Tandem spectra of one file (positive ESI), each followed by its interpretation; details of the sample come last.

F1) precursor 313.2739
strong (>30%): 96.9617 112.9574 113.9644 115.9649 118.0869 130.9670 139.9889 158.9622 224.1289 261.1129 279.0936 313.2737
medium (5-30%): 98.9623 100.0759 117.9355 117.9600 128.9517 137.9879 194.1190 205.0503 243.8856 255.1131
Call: Ion formula probably C19H37O3+. A better scan would help confirm this. Much of the strong signal is not assigned to this ion.

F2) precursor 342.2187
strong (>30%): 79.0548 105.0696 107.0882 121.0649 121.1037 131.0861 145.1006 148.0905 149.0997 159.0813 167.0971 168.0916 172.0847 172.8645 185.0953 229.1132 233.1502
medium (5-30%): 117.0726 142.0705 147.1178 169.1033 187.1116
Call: Ion formula probably C20H28N3O2+.

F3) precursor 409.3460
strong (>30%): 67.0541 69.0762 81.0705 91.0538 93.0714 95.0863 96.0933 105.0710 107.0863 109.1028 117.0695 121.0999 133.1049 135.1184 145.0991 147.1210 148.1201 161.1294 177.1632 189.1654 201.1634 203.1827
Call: Ion formula probably C29H45O+.

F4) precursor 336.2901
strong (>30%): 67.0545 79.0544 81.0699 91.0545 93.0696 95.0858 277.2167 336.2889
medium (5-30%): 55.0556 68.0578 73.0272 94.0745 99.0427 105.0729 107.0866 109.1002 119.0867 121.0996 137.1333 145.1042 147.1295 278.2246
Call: Ion C21H38NO2+, likely [M]+ of C21H38NO2; structure open. Likely class: Organonitrogen compounds. Confidence 0.87.
Peaks: 336.2889 = C21H38NO2+ (precursor) | 278.2246 = C18H30O2+• | 277.2167 = C18H29O2+ (C3H9N lost) | 137.1333 = C10H17+ | 119.0867 = C9H11+ | 107.0866 = C8H11+ | 95.0858 = C7H11+ | 93.0696 = C7H9+ | 91.0545 = C7H7+ | 81.0699 = C6H9+ | 79.0544 = C6H7+ | 67.0545 = C5H7+ | 55.0556 = C4H7+

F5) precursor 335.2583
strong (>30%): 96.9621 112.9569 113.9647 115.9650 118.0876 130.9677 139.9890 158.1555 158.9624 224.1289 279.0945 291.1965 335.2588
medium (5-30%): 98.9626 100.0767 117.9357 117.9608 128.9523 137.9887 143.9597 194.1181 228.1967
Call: By mass alone: 158.1555 C9H20NO+, 118.0876 C5H12NO2+.

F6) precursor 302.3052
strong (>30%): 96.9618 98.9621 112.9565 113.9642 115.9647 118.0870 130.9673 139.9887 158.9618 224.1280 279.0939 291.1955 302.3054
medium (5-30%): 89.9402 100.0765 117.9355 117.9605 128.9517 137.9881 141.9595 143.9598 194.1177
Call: Ion formula probably C18H40NO2+. Much of the strong signal is not assigned to this ion.

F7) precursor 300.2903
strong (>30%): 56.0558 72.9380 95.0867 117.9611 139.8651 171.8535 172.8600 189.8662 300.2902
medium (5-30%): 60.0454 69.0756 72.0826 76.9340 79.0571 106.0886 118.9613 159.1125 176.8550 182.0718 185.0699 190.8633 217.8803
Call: Ion formula probably C18H38NO2+. Much of the strong signal is not assigned to this ion.

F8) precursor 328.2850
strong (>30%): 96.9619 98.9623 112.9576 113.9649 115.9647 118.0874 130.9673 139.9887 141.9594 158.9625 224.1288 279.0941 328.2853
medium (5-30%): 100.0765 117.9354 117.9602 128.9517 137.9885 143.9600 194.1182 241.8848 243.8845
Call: Ion formula probably C19H38NO3+. Much of the strong signal is not assigned to this ion.

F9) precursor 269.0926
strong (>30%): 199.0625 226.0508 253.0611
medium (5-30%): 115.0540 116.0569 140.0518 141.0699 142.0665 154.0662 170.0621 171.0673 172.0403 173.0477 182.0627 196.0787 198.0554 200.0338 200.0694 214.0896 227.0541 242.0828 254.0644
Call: Ion C15H13N2O3+, likely [M+H]+ of C15H12N2O3; structure open. Confidence 0.82.
Candidates for C15H12N2O3 [M+H]+, with the chance of each: Disperse Red 11, COc1cc(N)c2c(c1N)C(=O)c1ccccc1C2=O, p=0.21 | 8-hydroxy-6-(2-methoxyphenyl)-3H-quinazolin-4-one, COc1ccccc1-c1cc(O)c2nc[nH]c(=O)c2c1, p=0.06 | none of these, p=0.73
Peaks: 253.0611 = C14H9N2O3+ (CH4 lost) | 242.0828 = C14H12NO3+ (HCN lost) | 226.0508 = C13H8NO3+ (C2H5N lost) | 199.0625 = C12H9NO2+• | 198.0554 = C12H8NO2+ (C3H5NO lost) | 173.0477 = C10H7NO2+• | 172.0403 = C10H6NO2+ (C5H7NO lost) | 170.0621 = C11H8NO+ (C4H5NO2 lost) | 154.0662 = C11H8N+ | 142.0665 = C10H8N+ | 141.0699 = C11H9+ | 115.0540 = C9H7+

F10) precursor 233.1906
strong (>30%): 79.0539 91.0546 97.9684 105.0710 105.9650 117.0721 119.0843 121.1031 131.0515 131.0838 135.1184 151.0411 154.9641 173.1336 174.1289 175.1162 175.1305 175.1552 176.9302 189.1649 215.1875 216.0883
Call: Ion C16H25O+, likely [M+H]+ of C16H24O; structure open. Much of the strong signal is not assigned to this ion.

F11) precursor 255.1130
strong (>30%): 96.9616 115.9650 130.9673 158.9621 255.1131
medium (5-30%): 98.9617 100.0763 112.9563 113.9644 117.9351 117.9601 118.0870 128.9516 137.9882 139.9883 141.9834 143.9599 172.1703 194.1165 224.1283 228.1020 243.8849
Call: Reads as iron adduct ion (FeC6H23N4O3+). Confidence 0.81.

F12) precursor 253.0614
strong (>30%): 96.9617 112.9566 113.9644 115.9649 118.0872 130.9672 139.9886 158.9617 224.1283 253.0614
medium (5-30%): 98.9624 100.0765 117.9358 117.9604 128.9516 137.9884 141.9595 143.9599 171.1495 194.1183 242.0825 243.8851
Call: Ion formula probably C14H9N2O3+. A better scan would help confirm this. Much of the strong signal is not assigned to this ion.

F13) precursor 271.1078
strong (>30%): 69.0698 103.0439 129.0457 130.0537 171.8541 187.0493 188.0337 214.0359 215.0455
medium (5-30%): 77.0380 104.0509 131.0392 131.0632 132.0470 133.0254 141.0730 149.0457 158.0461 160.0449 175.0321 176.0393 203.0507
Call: Ion formula probably C15H15N2O3+.

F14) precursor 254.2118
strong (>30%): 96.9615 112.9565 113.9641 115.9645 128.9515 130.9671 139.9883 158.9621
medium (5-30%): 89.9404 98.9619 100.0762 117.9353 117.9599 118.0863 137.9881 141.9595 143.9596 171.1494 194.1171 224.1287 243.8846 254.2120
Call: Ion formula probably C15H28NO2+. Much of the strong signal is not assigned to this ion.

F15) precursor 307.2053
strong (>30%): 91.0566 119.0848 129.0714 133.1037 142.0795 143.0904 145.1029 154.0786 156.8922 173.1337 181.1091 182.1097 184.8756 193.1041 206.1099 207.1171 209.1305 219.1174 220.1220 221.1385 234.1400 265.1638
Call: By mass alone: 173.1337 C13H17+, 145.1029 C11H13+, 129.0714 C10H9+.
